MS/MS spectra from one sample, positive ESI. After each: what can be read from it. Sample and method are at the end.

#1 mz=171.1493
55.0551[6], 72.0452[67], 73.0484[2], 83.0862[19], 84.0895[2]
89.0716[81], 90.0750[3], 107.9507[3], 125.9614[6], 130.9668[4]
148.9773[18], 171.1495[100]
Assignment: Likely formula C9H18N2O ([M+H]+, ion C9H19N2O+). Confidence 0.89. Retention 1 s.
Chance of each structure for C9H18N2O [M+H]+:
  28% 3-Cyclohexyl-1,1-dimethylurea, CN(C)C(=O)NC1CCCCC1
  72% other

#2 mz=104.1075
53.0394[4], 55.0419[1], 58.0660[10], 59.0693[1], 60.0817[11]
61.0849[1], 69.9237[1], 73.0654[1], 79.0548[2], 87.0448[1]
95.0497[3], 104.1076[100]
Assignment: Precursor loses C2H6O to 58.0660. [M]+ of C5H14NO, probably Choline, C[N+](C)(C)CCO. Confidence 0.87. Retention 3 s.
Chance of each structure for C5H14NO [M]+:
  87% Choline, C[N+](C)(C)CCO
  13% other

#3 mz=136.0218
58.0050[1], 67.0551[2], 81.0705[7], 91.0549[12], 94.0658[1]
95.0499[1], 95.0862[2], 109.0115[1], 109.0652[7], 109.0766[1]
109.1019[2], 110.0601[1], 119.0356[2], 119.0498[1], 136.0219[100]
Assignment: Precursor loses HCN to 109.0115. Ion formula probably C7H6NS+. This spectrum alone may not be enough to confirm it. Retention 5 s.

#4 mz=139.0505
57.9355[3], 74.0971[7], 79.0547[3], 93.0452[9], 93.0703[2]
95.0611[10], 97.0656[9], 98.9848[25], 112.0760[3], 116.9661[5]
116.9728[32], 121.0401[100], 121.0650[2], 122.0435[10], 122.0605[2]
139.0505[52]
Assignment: Precursor loses H2O to 121.0401. Ion formula probably C6H7N2O2+. This spectrum alone may not be enough to confirm it. Confidence 0.77. Retention 5 s.
Chance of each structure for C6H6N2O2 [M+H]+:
  12% 2-aminonicotinic acid, Nc1ncccc1C(=O)O
  7% Urocanic acid, O=C(O)C=Cc1cnc[nH]1
  6% 4-aminonicotinic acid, Nc1ccncc1C(=O)O
  75% other

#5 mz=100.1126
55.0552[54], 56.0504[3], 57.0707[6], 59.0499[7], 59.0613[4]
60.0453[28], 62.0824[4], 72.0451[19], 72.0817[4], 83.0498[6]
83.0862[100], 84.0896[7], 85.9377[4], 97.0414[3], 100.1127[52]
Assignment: Precursor loses NH3 to 83.0862, C2H7N to 55.0552. Low-mass fragments fit 83.0862 C6H11+. No formula scored well. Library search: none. Retention 6 s.

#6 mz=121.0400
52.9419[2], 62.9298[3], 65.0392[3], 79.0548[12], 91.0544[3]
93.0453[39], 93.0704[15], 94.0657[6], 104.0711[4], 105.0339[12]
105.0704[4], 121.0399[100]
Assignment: Precursor loses CO to 93.0453. Ion formula probably C6H5N2O+. This spectrum alone may not be enough to confirm it. Retention 6 s.

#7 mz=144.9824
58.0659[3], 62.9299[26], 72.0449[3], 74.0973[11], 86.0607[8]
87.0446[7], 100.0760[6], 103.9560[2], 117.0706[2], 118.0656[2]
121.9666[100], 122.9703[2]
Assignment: No formula scored well. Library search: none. Retention 6 s.

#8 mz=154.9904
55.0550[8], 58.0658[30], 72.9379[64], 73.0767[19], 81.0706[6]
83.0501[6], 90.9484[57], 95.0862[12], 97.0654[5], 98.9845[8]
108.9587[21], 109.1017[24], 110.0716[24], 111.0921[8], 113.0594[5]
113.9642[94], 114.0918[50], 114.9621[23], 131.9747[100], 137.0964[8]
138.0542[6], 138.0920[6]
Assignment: Reads as inorganic or metal-containing ion. Confidence 0.80. Retention 7 s.

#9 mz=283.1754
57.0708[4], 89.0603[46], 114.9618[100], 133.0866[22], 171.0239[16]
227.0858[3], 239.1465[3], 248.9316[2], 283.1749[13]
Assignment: Ion formula C12H27O7+; adduct and structure open. Some main peaks are unassigned, so the spectrum may be mixed. Retention 14 s.

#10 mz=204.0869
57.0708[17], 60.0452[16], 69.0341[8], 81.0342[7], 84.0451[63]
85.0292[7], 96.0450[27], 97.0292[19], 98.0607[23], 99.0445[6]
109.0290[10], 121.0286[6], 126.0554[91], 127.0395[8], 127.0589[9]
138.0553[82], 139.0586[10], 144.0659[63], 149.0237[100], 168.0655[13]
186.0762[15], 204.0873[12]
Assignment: Precursor loses H2O to 186.0762, 2 H2O to 168.0655, C2H4O2 to 144.0659. Ion formula C8H14NO5+; adduct and structure open. Class: Organooxygen compounds. Confidence 1.00. Retention 25 s.

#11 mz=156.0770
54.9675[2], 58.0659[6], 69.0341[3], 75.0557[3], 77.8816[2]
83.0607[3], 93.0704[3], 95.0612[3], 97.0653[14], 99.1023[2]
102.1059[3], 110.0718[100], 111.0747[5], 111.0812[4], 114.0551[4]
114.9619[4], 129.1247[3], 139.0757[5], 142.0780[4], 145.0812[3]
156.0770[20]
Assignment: Precursor loses CH2O2 to 110.0718. [M+H]+ of C6H9N3O2, probably histidine, NC(Cc1c[nH]cn1)C(=O)O. Confidence 0.76. Retention 27 s.
Chance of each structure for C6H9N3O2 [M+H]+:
  76% histidine, NC(Cc1c[nH]cn1)C(=O)O
  4% 2-(2-amino-1H-imidazol-5-yl)propanoic acid, CC(C(=O)O)c1cnc(N)[nH]1
  20% other

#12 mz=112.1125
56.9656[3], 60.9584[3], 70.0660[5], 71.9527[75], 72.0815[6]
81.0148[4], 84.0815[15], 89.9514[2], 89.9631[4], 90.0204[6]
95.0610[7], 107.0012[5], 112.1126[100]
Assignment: Precursor loses C2H4 to 84.0815. Ion formula C7H14N+; adduct and structure open. A better scan would help confirm this. Retention 34 s.

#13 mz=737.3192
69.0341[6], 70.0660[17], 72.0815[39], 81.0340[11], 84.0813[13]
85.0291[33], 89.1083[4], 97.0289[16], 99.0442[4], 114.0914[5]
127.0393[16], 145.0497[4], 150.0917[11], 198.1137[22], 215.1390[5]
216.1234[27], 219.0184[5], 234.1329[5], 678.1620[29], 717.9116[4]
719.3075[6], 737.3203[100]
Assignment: Likely formula C28H52N2O20 ([M+H]+, ion C28H53N2O20+). Confidence 0.90. Retention 35 s.

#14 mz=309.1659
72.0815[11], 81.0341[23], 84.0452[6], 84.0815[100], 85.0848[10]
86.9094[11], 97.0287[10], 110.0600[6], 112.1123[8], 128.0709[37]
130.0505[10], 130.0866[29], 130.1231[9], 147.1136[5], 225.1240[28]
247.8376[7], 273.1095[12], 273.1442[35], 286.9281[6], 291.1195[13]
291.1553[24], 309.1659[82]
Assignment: Precursor loses H2O to 291.1553. [M+H]+ of C12H24N2O7, probably fructosyl-lysine, NC(CCCCNCC(=O)C(O)C(O)C(O)CO)C(=O)O. Confidence 0.76. Retention 37 s.
Chance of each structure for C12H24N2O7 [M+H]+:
  76% fructosyl-lysine, NC(CCCCNCC(=O)C(O)C(O)C(O)CO)C(=O)O
  24% other

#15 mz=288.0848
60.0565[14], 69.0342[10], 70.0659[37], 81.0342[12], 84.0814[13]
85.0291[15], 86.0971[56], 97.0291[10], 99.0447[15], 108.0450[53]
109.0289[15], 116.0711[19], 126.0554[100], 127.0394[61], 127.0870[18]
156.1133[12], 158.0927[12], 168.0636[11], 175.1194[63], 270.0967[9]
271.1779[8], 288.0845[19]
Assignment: Low-mass fragments fit 127.0394 C6H7O3+, 126.0554 C6H8NO2+, 116.0711 C5H10NO2+, 108.0450 C6H6NO+, 86.0971 C5H12N+. Possible markers: 86.0971 (leucine or isoleucine immonium). No formula scored well. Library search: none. Retention 41 s.

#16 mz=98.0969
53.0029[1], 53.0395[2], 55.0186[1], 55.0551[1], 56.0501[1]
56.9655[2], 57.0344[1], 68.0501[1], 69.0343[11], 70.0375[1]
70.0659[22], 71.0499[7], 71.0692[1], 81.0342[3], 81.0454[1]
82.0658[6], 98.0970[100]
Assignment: Precursor loses C2H4 to 70.0659. Likely formula C6H11N ([M+H]+, ion C6H12N+). Confidence 0.75. Retention 44 s.

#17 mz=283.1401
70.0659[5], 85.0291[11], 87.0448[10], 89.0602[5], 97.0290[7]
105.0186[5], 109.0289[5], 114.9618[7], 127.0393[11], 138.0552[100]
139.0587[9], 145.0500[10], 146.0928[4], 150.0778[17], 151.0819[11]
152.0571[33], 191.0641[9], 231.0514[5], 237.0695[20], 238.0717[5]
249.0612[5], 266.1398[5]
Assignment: Ion formula probably C12H19N4O4+. Confidence 0.69. Retention 44 s.

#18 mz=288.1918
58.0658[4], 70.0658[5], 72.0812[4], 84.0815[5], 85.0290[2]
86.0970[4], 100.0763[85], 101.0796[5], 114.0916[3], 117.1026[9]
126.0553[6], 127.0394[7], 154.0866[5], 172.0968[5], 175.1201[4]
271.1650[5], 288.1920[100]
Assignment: [M+H]+ of C13H25N3O4; best candidate, uncertain: N1-acetyl,N8-succinylspermidine, CC(=O)NCCCNCCCCNC(=O)CCC(=O)O. Confidence 0.60. Retention 45 s.
Chance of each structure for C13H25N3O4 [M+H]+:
  60% N1-acetyl,N8-succinylspermidine, CC(=O)NCCCNCCCCNC(=O)CCC(=O)O
  40% other

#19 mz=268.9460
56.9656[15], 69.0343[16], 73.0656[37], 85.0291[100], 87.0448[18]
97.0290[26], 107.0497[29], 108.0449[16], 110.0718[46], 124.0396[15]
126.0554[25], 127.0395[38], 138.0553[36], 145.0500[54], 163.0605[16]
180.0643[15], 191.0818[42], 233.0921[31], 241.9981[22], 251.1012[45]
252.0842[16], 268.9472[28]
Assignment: No formula scored well. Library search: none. Retention 46 s.

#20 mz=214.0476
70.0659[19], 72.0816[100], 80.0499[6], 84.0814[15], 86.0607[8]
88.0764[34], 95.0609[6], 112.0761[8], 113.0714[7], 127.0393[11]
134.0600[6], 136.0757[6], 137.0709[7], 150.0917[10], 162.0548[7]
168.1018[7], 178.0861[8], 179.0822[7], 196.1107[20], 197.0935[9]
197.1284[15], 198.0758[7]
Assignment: Ion formula probably C10H9NNaO3+. This ion alone may not settle the call. Some main peaks are unassigned, so the spectrum may be mixed. Retention 47 s.

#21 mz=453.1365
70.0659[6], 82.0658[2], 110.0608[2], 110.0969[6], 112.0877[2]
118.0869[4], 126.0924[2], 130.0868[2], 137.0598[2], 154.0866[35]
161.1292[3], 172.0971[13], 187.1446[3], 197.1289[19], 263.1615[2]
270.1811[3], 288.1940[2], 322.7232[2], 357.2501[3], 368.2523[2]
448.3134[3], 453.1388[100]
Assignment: Low-mass fragments fit 172.0971 C8H14NO3+, 161.1292 C7H17N2O2+, 154.0866 C8H12NO2+, 118.0869 C5H12NO2+, 110.0969 C7H12N+. Tentative formulas, best first: C17H21N6O9+ 0.15. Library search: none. Retention 48 s.

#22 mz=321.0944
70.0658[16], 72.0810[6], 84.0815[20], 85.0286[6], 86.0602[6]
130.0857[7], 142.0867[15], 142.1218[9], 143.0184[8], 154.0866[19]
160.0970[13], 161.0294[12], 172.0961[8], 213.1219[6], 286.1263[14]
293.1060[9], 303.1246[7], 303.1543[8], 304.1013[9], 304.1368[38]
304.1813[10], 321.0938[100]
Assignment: Low-mass fragments fit 154.0866 C8H12NO2+, 142.0867 C7H12NO2+, 84.0815 C5H10N+, 72.0810 C4H10N+, 70.0658 C4H8N+. Possible markers: 84.0815 (lysine or pipecolate immonium), 70.0658 (proline immonium). No formula scored well. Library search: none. Retention 49 s.

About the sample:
Sample origin: Cyrtopodium glutiniferum
Instrument: Q Exactive Plus
Preparation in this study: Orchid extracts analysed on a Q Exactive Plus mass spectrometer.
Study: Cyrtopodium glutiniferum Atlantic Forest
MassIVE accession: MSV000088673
